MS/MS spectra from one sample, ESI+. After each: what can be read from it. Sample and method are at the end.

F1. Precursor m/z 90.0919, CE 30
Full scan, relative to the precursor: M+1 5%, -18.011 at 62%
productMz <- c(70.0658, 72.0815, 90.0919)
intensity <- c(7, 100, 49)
annotation <- c(NA, "C4H10N+ (H2O lost)", "C4H12NO+ (precursor)")
-> Tentatively Dimethylethanolamine, CN(C)CCO (C4H11NO, [M+H]+). Likely class: Organonitrogen compounds. (p = 0.66). It comes off at 1106 s.
Structure candidates for C4H11NO [M+H]+, most likely first: Dimethylethanolamine, CN(C)CCO: 0.66; something else: 0.34

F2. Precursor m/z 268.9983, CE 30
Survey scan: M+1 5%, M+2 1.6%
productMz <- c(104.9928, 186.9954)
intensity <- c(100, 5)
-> Likely salt cluster ion: C6H9O6Na4+. (p = 0.97). It comes off at 1107 s.

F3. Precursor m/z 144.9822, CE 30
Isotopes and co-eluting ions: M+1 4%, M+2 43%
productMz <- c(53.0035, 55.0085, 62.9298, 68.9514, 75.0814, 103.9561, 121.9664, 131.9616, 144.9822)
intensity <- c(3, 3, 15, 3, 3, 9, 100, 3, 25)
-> Likely inorganic or metal-containing ion. (p = 0.80). It comes off at 1107 s.

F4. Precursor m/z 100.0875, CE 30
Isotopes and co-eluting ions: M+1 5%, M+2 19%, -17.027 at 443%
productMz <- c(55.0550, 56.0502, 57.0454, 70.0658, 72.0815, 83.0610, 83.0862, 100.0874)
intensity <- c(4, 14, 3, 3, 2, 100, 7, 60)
annotation <- c(NA, "C3H6N+ (CH4N2 lost)", NA, NA, NA, "C4H7N2+ (NH3 lost)", NA, "C4H10N3+ (precursor)")
-> Likely formula C4H9N3 ([M+H]+, ion C4H10N3+). (p = 0.80). It comes off at 1108 s.

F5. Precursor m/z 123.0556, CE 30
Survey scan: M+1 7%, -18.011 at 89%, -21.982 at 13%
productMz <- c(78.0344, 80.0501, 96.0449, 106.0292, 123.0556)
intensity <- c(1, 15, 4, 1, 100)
annotation <- c(NA, "C5H6N+ (HNCO lost)", "C5H6NO+ (HCN lost)", "C6H4NO+ (NH3 lost)", "C6H7N2O+ (precursor)")
-> Tentatively Nicotinamide, NC(=O)c1cccnc1 (C6H6N2O, [M+H]+). Likely class: Pyridines and derivatives. (p = 0.65). It comes off at 1109 s.
Structure candidates for C6H6N2O [M+H]+, most likely first: Nicotinamide, NC(=O)c1cccnc1: 0.65; something else: 0.35

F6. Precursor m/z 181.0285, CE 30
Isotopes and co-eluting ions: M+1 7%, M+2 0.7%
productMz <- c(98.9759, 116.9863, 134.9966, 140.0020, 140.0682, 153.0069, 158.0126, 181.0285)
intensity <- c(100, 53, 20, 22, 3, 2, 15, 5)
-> Likely calcium adduct ion: CaC6H9N2O2+. (p = 0.89). It comes off at 1109 s.

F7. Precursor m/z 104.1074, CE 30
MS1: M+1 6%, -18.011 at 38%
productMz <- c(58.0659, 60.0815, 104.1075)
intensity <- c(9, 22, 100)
annotation <- c("C3H8N+ dimethyliminium", "C3H10N+ protonated trimethylamine", "C5H14NO+ (precursor)")
-> Likely Choline, C[N+](C)(C)CCO (C5H14NO, [M]+). Likely class: Organonitrogen compounds. This scan alone may not settle the call. (p = 0.87). It comes off at 1109 s.
Structure candidates for C5H14NO [M]+, most likely first: Choline, C[N+](C)(C)CCO: 0.87; something else: 0.13

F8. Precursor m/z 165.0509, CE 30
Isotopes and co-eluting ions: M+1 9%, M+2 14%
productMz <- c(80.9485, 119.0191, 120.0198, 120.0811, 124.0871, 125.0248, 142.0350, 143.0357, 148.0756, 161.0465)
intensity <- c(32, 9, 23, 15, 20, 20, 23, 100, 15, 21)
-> Likely magnesium adduct ion: MgC6H9N2O2+. This scan alone may not settle the call. (p = 0.92). It comes off at 1109 s.

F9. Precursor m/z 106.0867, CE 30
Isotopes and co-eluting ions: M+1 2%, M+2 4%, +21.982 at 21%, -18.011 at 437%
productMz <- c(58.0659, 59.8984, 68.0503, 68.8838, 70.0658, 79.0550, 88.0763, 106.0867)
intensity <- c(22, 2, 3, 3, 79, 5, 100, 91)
annotation <- c("C3H8N+ (CH4O2 lost)", NA, NA, NA, "C4H8N+ (2 H2O lost)", NA, "C4H10NO+ (H2O lost)", "C4H12NO2+ (precursor)")
-> Tentatively Diethanolamine, OCCNCCO (C4H11NO2, [M+H]+). (p = 0.61). It comes off at 1110 s.
Structure candidates for C4H11NO2 [M+H]+, most likely first: Diethanolamine, OCCNCCO: 0.61; something else: 0.39

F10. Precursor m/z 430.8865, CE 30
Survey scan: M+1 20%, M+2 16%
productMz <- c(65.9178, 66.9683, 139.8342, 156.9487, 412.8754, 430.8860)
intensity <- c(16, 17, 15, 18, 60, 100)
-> Likely inorganic or metal-containing ion. (p = 0.65). It comes off at 1110 s.

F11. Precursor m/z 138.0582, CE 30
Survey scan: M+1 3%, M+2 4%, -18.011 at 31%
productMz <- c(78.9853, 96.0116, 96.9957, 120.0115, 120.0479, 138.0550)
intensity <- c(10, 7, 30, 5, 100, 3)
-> Mass differences fit H2O to 120.0479. Formula candidates: C4H12NO2S+, score 0.79. If right, neutral C4H11NO2S, [M+H]+. Under C4H12NO2S+: peaks explained: 120.0479 C4H10NOS+, 96.0116 CH6NO2S+, 78.9853 CH3O2S+. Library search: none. It comes off at 1110 s.

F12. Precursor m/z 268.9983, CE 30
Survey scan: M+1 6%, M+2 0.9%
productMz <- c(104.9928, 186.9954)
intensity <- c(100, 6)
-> Likely salt cluster ion: C6H9O6Na4+. (p = 0.97). It comes off at 1111 s.

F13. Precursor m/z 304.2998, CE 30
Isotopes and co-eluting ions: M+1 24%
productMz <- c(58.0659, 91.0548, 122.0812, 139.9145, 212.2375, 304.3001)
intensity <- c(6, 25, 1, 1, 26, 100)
annotation <- c("C3H8N+", "C7H7+", NA, NA, "C14H30N+ (C7H8 lost)", "C21H38N+ (precursor)")
-> Tentatively Benzododecinium, CCCCCCCCCCCC[N+](C)(C)Cc1ccccc1 or a related isomer (C21H38N, [M]+). Likely class: Benzene and substituted derivatives. (p = 0.53). It comes off at 1111 s.
Structure candidates for C21H38N [M]+, most likely first: Benzododecinium, CCCCCCCCCCCC[N+](C)(C)Cc1ccccc1: 0.53; something else: 0.47

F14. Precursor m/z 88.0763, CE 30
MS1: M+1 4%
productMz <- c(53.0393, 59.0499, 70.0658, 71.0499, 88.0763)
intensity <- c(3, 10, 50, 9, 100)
annotation <- c("C4H5+ (H2O + NH3 lost)", "C3H7O+ (CH3N lost)", "C4H8N+ (H2O lost)", "C4H7O+ (NH3 lost)", "C4H10NO+ (precursor)")
-> Likely formula C4H9NO ([M+H]+, ion C4H10NO+). (p = 0.87). It comes off at 1112 s.
Structure candidates for C4H9NO [M+H]+, most likely first: 3-aminobut-3-en-2-ol, C=C(N)C(C)O: 0.12; 1-aminobut-3-en-1-ol, C=CCC(N)O: 0.04; 2-methylazetidin-2-ol, CC1(O)CCN1: 0.04; something else: 0.80

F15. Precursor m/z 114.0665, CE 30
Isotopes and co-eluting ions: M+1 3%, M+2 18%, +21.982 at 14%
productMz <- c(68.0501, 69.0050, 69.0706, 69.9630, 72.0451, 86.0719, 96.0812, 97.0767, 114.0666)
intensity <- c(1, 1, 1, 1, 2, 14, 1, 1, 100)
annotation <- c(NA, NA, NA, NA, "C3H6NO+ (CH2N2 lost)", "C3H8N3+ (CO lost)", NA, NA, "C4H8N3O+ (precursor)")
-> Tentatively Creatinine, CN1CC(=O)NC1=N or a related isomer (C4H7N3O, [M+H]+). Likely class: Carboxylic acids and derivatives. (p = 0.53). It comes off at 1112 s.
Structure candidates, most likely first: Creatinine, CN1CC(=O)NC1=N as [M+H]+: 0.37; Creatine, CN(CC(=O)O)C(=N)N as [M+H-H2O]+: 0.07; something else: 0.56

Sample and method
Species: Mus musculus
Acquired on: Thermo Q Exactive HF-X Orbitrap
Study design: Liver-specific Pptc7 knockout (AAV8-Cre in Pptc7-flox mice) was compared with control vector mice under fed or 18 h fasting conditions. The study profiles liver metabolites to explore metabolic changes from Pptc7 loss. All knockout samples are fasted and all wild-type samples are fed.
Sample: method: HILIC positive mode; extract: acetonitrile/methanol/water 4/4/2; treatment: fasting 18 h; material: Liver; genotype: hepatic Pptc7 knockout
Dataset: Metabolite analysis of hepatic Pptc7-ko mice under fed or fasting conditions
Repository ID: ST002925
